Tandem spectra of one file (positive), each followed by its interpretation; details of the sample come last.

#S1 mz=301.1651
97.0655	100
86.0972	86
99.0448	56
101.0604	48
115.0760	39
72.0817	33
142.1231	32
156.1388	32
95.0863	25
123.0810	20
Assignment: Low-mass fragments fit 115.0760 C6H11O2+, 101.0604 C5H9O2+, 99.0448 C5H7O2+, 97.0655 C6H9O+, 95.0863 C7H11+, 86.0972 C5H12N+, 72.0817 C4H10N+. Commonly read as 86.0972 (leucine or isoleucine immonium), though other structures fit. No confident formula. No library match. Observed at 12.3 min.

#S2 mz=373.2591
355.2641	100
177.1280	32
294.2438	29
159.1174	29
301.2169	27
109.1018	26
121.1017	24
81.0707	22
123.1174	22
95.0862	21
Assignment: The ion is C20H37O6+. This ion alone may not settle the call. Observed at 12.3 min.
Fragment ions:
- 301.2169 C20H29O2+
- 177.1280 C12H17O+
- 159.1174 C12H15+
- 123.1174 C9H15+
- 121.1017 C9H13+
- 109.1018 C8H13+
- 95.0862 C7H11+
- 81.0707 C6H9+

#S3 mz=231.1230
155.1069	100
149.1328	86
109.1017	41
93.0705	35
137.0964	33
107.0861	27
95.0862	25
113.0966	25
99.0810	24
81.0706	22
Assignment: Best ion formula, uncertain: C11H19O5+. Observed at 12.2 min.
Fragment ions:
- 155.1069 C9H15O2+
- 137.0964 C9H13O+
- 113.0966 C7H13O+
- 109.1017 C8H13+
- 107.0861 C8H11+
- 99.0810 C6H11O+
- 95.0862 C7H11+
- 93.0705 C7H9+
- 81.0706 C6H9+

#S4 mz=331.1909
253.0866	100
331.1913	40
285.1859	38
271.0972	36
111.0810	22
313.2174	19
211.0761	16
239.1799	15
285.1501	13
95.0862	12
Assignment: The ion is C20H27O4+. Much of the strong signal is not assigned to this ion. Observed at 12.4 min.

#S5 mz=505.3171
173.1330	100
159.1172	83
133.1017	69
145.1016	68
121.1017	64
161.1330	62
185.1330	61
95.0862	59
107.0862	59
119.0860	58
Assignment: Likely formula C29H44O7 ([M+H]+, ion C29H45O7+). Observed at 12.1 min.
Fragment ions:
- 185.1330 C14H17+
- 173.1330 C13H17+
- 161.1330 C12H17+
- 159.1172 C12H15+
- 145.1016 C11H13+
- 133.1017 C10H13+
- 121.1017 C9H13+
- 119.0860 C9H11+
- 107.0862 C8H11+
- 95.0862 C7H11+

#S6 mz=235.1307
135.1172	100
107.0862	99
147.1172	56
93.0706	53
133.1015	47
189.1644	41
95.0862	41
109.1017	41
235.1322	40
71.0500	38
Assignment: Low-mass fragments fit 135.1172 C10H15+, 109.1017 C8H13+, 107.0862 C8H11+, 95.0862 C7H11+, 93.0706 C7H9+, 71.0500 C4H7O+. Formula candidates: C12H20NaO3+ (91% of fragment height). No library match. Observed at 12.5 min.

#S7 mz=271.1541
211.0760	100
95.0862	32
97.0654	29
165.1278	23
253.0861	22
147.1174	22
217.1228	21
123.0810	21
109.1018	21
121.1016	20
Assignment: Likely formula C14H22O5 ([M+H]+, ion C14H23O5+). This scan alone may not settle the call. Observed at 12.1 min.
Fragment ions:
- 217.1228 C14H17O2+
- 165.1278 C11H17O+
- 147.1174 C11H15+
- 123.0810 C8H11O+
- 121.1016 C9H13+
- 109.1018 C8H13+
- 97.0654 C6H9O+
- 95.0862 C7H11+

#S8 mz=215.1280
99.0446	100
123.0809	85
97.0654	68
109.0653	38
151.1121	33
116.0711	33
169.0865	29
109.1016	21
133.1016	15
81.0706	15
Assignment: Mass differences fit C2H6O to 169.0865, CH2O2 + H2O to 151.1121. Low-mass fragments fit 109.1016 C8H13+, 99.0446 C5H7O2+, 97.0654 C6H9O+, 81.0706 C6H9+. No confident formula. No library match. Observed at 12.2 min.

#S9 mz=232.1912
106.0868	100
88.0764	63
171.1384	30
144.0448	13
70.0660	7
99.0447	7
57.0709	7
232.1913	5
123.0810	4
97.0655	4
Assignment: Likely N,N-bis(2-hydroxyethyl)octanamide, CCCCCCCC(=O)N(CCO)CCO (C12H25NO3, [M+H]+). Likely class: Fatty Acyls. Observed at 12.3 min.
Ranked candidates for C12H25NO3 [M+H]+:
- N,N-bis(2-hydroxyethyl)octanamide, CCCCCCCC(=O)N(CCO)CCO: 77%
- something else: 23%
Fragment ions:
- 232.1913 precursor
- 171.1384 C10H19O2+
- 123.0810 C8H11O+
- 106.0868 C4H12NO2+ (piece *N(CCO)CCO)
- 99.0447 C5H7O2+
- 97.0655 C6H9O+
- 88.0764 C4H10NO+
- 70.0660 C4H8N+
- 57.0709 C4H9+ (piece *CCCC)

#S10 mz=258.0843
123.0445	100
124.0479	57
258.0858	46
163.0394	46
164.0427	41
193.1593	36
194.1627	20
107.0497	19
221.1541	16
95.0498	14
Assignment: Low-mass fragments fit 107.0497 C7H7O+, 95.0498 C6H7O+. No confident formula. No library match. Observed at 12.1 min.

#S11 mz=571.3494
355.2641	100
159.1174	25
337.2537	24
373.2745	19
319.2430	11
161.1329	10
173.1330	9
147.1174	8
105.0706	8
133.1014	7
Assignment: Likely formula C30H50O10 ([M+H]+, ion C30H51O10+). Much of the strong signal is not assigned to this ion. Observed at 12.1 min.

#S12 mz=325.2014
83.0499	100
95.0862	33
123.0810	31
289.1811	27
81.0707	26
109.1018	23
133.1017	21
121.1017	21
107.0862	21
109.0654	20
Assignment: Mass differences fit 2 H2O to 289.1811. Low-mass fragments fit 133.1017 C10H13+, 121.1017 C9H13+, 109.1018 C8H13+, 109.0654 C7H9O+, 107.0862 C8H11+, 95.0862 C7H11+, 83.0499 C5H7O+, 81.0707 C6H9+. No confident formula. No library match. Observed at 12.2 min.

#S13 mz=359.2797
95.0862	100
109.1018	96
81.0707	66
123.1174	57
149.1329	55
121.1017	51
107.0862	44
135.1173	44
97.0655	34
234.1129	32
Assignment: Low-mass fragments fit 149.1329 C11H17+, 135.1173 C10H15+, 123.1174 C9H15+, 121.1017 C9H13+, 109.1018 C8H13+, 107.0862 C8H11+, 97.0655 C6H9O+, 95.0862 C7H11+, 81.0707 C6H9+. No confident formula. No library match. Observed at 12.1 min.

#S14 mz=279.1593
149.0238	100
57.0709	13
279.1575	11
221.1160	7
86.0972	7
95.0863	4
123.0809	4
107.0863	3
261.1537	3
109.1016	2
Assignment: Likely formula C16H22O4 ([M+H]+, ion C16H23O4+). Likely class: Benzene and substituted derivatives. Observed at 12.5 min.
Ranked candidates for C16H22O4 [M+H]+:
- Dibutyl phthalate, CCCCOC(=O)c1ccccc1C(=O)OCCCC: 30%
- Diisobutyl phthalate, CC(C)COC(=O)c1ccccc1C(=O)OCC(C)C: 8%
- bis(2-methylpropyl) benzene-1,4-dicarboxylate, CC(C)COC(=O)c1ccc(C(=O)OCC(C)C)cc1: 4%
- Dibutyl terephthalate, CCCCOC(=O)c1ccc(C(=O)OCCCC)cc1: 4%
- something else: 54%
Fragment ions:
- 279.1575 precursor
- 149.0238 C8H5O3+
- 123.0809 C8H11O+
- 95.0863 C7H11+
- 57.0709 C4H9+

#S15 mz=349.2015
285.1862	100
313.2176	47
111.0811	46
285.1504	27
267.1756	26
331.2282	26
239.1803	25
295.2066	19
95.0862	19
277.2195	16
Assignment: Likely formula C20H28O5 ([M+H]+, ion C20H29O5+). Observed at 12.4 min.
Fragment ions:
- 285.1862 C19H25O2+
- 285.1504 C18H21O3+
- 267.1756 C19H23O+
- 239.1803 C18H23+
- 111.0811 C7H11O+
- 95.0862 C7H11+

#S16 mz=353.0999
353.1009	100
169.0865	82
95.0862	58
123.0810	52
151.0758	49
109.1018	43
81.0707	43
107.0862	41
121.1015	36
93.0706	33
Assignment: Low-mass fragments fit 121.1015 C9H13+, 109.1018 C8H13+, 107.0862 C8H11+, 95.0862 C7H11+, 93.0706 C7H9+, 81.0707 C6H9+. Formula candidates: C16H21N2O3S2+ (91% of fragment height); C18H18NaO6+ (86% of fragment height). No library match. Observed at 12.2 min.

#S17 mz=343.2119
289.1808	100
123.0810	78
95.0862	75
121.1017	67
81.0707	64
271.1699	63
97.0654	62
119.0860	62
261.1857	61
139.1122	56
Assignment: Mass differences fit 3 H2O to 289.1808. Low-mass fragments fit 121.1017 C9H13+, 119.0860 C9H11+, 97.0654 C6H9O+, 95.0862 C7H11+, 81.0707 C6H9+. No confident formula. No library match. Observed at 12.2 min.

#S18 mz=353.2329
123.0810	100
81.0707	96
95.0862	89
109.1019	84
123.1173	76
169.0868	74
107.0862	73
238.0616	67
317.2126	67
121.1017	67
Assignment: Likely formula C20H32O5 ([M+H]+, ion C20H33O5+). Observed at 12.4 min.
Fragment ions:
- 317.2126 C20H29O3+
- 169.0868 C9H13O3+
- 123.1173 C9H15+
- 123.0810 C8H11O+
- 121.1017 C9H13+
- 109.1019 C8H13+
- 107.0862 C8H11+
- 95.0862 C7H11+
- 81.0707 C6H9+

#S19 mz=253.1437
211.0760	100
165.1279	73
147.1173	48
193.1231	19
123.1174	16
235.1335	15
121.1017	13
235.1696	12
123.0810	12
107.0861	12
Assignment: The ion is C14H21O4+. Observed at 12.2 min.
Fragment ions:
- 235.1335 C14H19O3+
- 193.1231 C12H17O2+
- 165.1279 C11H17O+
- 147.1173 C11H15+
- 123.1174 C9H15+
- 123.0810 C8H11O+
- 121.1017 C9H13+
- 107.0861 C8H11+

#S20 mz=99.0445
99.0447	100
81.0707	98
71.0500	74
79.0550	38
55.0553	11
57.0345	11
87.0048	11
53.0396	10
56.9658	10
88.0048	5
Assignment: Best ion formula, uncertain: C5H7O2+. Observed at 12.2 min.

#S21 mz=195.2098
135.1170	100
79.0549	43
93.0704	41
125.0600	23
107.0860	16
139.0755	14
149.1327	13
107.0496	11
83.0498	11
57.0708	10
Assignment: Low-mass fragments fit 57.0708 C4H9+. No confident formula. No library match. Observed at 12.5 min.

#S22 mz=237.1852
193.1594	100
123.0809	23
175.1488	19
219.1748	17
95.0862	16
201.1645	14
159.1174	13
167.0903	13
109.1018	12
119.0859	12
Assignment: Likely formula C15H24O2 ([M+H]+, ion C15H25O2+). Observed at 12.3 min.
Fragment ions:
- 219.1748 C15H23O+
- 201.1645 C15H21+
- 193.1594 C13H21O+
- 175.1488 C13H19+
- 159.1174 C12H15+
- 123.0809 C8H11O+
- 119.0859 C9H11+
- 109.1018 C8H13+
- 95.0862 C7H11+

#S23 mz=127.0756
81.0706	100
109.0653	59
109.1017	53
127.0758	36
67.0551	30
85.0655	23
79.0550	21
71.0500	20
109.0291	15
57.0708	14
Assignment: Likely formula C7H10O2 ([M+H]+, ion C7H11O2+). Observed at 12.2 min.
Fragment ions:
- 127.0758 precursor
- 109.0653 C7H9O+
- 85.0655 C5H9O+
- 81.0706 C6H9+
- 79.0550 C6H7+
- 71.0500 C4H7O+
- 67.0551 C5H7+
- 57.0708 C4H9+

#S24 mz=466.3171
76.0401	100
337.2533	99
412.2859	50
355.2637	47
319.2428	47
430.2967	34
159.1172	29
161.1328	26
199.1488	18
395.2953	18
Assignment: [M+H]+ of C26H43NO6; best candidate, uncertain: glycohyocholic acid, CC(CCC(=O)NCC(=O)O)C1CCC2C3C(O)C(O)C4CC(O)CCC4(C)C3CCC12C. Likely class: Steroids and steroid derivatives. Observed at 12.5 min.
Ranked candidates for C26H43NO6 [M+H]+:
- glycohyocholic acid, CC(CCC(=O)NCC(=O)O)C1CCC2C3C(O)C(O)C4CC(O)CCC4(C)C3CCC12C: 68%
- something else: 32%
Fragment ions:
- 430.2967 C26H40NO4+
- 412.2859 C26H38NO3+
- 355.2637 C24H35O2+
- 337.2533 C24H33O+
- 319.2428 C24H31+
- 199.1488 C15H19+
- 161.1328 C12H17+
- 159.1172 C12H15+
- 76.0401 C2H6NO2+

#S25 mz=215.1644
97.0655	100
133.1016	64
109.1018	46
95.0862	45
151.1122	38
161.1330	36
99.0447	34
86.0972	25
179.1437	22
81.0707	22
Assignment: Mass differences fit 2 H2O to 179.1437, 3 H2O to 161.1330. Low-mass fragments fit 109.1018 C8H13+, 99.0447 C5H7O2+, 97.0655 C6H9O+, 95.0862 C7H11+, 81.0707 C6H9+. No confident formula. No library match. Observed at 12.5 min.

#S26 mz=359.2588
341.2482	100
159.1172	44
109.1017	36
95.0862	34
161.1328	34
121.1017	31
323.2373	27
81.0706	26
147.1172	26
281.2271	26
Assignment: Mass differences fit H2O to 341.2482, 2 H2O to 323.2373. Low-mass fragments fit 161.1328 C12H17+, 159.1172 C12H15+, 147.1172 C11H15+, 121.1017 C9H13+, 109.1017 C8H13+, 95.0862 C7H11+, 81.0706 C6H9+. No confident formula. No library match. Observed at 12.5 min.

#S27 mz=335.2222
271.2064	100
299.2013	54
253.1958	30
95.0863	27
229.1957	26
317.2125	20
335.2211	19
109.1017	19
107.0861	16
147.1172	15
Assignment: Likely formula C20H30O4 ([M+H]+, ion C20H31O4+). Observed at 12.5 min.
Ranked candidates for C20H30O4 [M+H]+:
- C=CC1(C)CC(O)C2(CCC3C(C)(C(=O)O)CCCC3(C)C2=O)C1: 17%
- something else: 83%
Fragment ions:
- 335.2211 precursor
- 317.2125 C20H29O3+
- 299.2013 C20H27O2+
- 271.2064 C19H27O+
- 253.1958 C19H25+
- 229.1957 C17H25+
- 147.1172 C11H15+
- 109.1017 C8H13+
- 107.0861 C8H11+
- 95.0863 C7H11+

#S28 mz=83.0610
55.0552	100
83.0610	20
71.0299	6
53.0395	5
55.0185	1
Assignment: Likely formula C4H6N2 ([M+H]+, ion C4H7N2+). Observed at 12.1 min.

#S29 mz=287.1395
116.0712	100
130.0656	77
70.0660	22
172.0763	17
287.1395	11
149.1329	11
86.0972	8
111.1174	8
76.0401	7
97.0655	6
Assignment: [M+H]+ of C16H18N2O3; best candidate, uncertain: 1-[3-(1H-indol-3-yl)propanoyl]pyrrolidine-2-carboxylic acid, O=C(O)C1CCCN1C(=O)CCc1c[nH]c2ccccc12. Observed at 12.3 min.
Ranked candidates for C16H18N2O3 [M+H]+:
- 1-[3-(1H-indol-3-yl)propanoyl]pyrrolidine-2-carboxylic acid, O=C(O)C1CCCN1C(=O)CCc1c[nH]c2ccccc12: 60%
- something else: 40%
Fragment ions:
- 287.1395 precursor
- 172.0763 C11H10NO+
- 130.0656 C9H8N+
- 116.0712 C5H10NO2+
- 111.1174 C8H15+
- 97.0655 C6H9O+
- 86.0972 C5H12N+
- 76.0401 C2H6NO2+
- 70.0660 C4H8N+

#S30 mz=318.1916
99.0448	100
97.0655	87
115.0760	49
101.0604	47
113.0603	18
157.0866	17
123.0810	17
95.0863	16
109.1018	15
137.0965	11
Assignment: Likely formula C15H24O6 ([M+NH4]+, ion C15H28NO6+). Observed at 12.3 min.
Ranked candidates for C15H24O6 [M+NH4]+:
- CC=COC1C(C2COC(C)(C)O2)OC2OC(C)(C)OC21: 11%
- something else: 89%
Fragment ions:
- 157.0866 C8H13O3+
- 137.0965 C9H13O+
- 123.0810 C8H11O+
- 115.0760 C6H11O2+
- 113.0603 C6H9O2+
- 109.1018 C8H13+
- 101.0604 C5H9O2+
- 99.0448 C5H7O2+
- 97.0655 C6H9O+
- 95.0863 C7H11+

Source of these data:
Organism or sample type: Mus musculus
Acquired on: Q-Exactive
Study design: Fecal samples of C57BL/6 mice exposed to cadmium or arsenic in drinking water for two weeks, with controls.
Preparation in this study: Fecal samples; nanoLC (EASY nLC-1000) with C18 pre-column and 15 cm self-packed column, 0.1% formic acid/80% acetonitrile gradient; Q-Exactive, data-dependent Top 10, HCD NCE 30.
This injection: time: 2 weeks exposure; strain: C57BL/6; method: nanoLC Q-Exactive positive DDA; medium: drinking water; material: feces
Project: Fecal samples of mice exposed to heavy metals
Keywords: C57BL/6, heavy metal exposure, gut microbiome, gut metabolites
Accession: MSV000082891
